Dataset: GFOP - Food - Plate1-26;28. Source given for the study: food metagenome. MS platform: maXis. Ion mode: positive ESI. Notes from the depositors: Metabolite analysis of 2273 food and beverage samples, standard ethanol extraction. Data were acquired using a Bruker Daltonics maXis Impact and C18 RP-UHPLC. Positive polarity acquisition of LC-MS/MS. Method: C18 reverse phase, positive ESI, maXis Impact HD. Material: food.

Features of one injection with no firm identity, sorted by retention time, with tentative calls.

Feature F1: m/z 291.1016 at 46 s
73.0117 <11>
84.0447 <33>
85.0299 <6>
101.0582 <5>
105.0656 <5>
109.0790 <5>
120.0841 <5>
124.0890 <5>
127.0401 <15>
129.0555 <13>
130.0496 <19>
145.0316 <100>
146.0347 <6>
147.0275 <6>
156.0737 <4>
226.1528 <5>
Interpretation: Fragments: 145.0316 C6H9O2S+, 130.0496 C5H8NO3+, 127.0401 C6H7O3+, 84.0447 C4H6NO+. Likely Glutamyl-S-allylcysteine, C=CCSCC(NC(=O)CCC(N)C(=O)O)C(=O)O (C11H18N2O5S, [M+H]+).
Chance of each structure for C11H18N2O5S [M+H]+: Glutamyl-S-allylcysteine, C=CCSCC(NC(=O)CCC(N)C(=O)O)C(=O)O: 0.80; none of these: 0.20

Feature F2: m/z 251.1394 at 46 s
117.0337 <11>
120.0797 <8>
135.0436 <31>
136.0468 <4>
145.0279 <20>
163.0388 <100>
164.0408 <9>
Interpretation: Peaks explained: 163.0388 C9H7O3+, 135.0436 C8H7O2+, 117.0337 C8H5O+. Likely Caffeoyl putrescin, NCCCCNC(=O)C=Cc1ccc(O)c(O)c1 (C13H18N2O3, [M+H]+).
Chance of each structure for C13H18N2O3 [M+H]+: Caffeoyl putrescin, NCCCCNC(=O)C=Cc1ccc(O)c(O)c1: 0.88; none of these: 0.12

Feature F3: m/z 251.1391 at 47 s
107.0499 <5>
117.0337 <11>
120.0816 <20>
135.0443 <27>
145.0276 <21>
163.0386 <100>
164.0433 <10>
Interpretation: Fragments: 163.0386 C9H7O3+, 135.0443 C8H7O2+, 120.0816 C8H10N+, 117.0337 C8H5O+. Likely Caffeoyl putrescin, NCCCCNC(=O)C=Cc1ccc(O)c(O)c1 (C13H18N2O3, [M+H]+). Class: Cinnamic acids and derivatives.
Chance of each structure for C13H18N2O3 [M+H]+: Caffeoyl putrescin, NCCCCNC(=O)C=Cc1ccc(O)c(O)c1: 0.87; none of these: 0.13

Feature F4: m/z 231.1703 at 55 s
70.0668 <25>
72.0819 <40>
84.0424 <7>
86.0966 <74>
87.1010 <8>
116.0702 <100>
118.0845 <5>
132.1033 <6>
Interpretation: [M+H]+ of C11H22N2O3; a weak lead is H-Ile-Val-OH, CCC(C)C(N)C(=O)NC(C(=O)O)C(C)C or something close to it. Class: Carboxylic acids and derivatives. This scan alone may not settle the call.
Chance of each structure for C11H22N2O3 [M+H]+: H-Ile-Val-OH, CCC(C)C(N)C(=O)NC(C(=O)O)C(C)C: 0.09; Leucylvaline, CC(C)CC(N)C(=O)NC(C(=O)O)C(C)C: 0.07; none of these: 0.84

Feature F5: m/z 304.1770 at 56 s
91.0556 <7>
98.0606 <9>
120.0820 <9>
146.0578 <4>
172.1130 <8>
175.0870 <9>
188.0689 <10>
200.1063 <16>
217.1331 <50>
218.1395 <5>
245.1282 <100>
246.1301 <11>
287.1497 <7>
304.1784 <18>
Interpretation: Peaks explained: 245.1282 C14H17N2O2+, 217.1331 C13H17N2O+. [M+H]+ of C15H21N5O2; probably N=C(N)NCCCC1NC(=O)C(Cc2ccccc2)NC1=O or a near isomer.
Chance of each structure for C15H21N5O2 [M+H]+: N=C(N)NCCCC1NC(=O)C(Cc2ccccc2)NC1=O: 0.74; none of these: 0.26

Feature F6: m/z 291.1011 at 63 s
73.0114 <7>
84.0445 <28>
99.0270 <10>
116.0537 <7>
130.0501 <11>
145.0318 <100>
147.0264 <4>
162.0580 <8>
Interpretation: Fragments: 162.0580 C6H12NO2S+, 145.0318 C6H9O2S+, 130.0501 C5H8NO3+, 99.0270 C5H7S+, 84.0445 C4H6NO+, 73.0114 C3H5S+. [M+H]+ of C11H18N2O5S; best candidate, uncertain: CC=CSCC(NC(=O)CCC(N)C(=O)O)C(=O)O. Class: Carboxylic acids and derivatives.
Chance of each structure for C11H18N2O5S [M+H]+: CC=CSCC(NC(=O)CCC(N)C(=O)O)C(=O)O: 0.64; none of these: 0.36

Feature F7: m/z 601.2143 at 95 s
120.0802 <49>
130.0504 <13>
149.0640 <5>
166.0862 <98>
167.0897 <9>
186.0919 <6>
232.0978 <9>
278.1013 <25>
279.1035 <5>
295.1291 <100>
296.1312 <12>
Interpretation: By mass alone: 130.0504 C5H8NO3+, 120.0802 C8H10N+. Possible markers: 120.0802 (phenylalanine immonium).

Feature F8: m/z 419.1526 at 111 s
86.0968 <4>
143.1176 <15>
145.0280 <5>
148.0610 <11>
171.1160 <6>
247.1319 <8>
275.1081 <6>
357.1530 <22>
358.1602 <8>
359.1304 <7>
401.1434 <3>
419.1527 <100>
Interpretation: Formula candidates: C20H21F2N4O4+ 0.83. The first would be C20H20F2N4O4 as [M+H]+. Assuming C20H21F2N4O4+: fragments: 357.1530 C19H19F2N4O+, 143.1176 C7H15N2O+. Neutral losses: H2O to 401.1434, C2H4O2 to 359.1304.
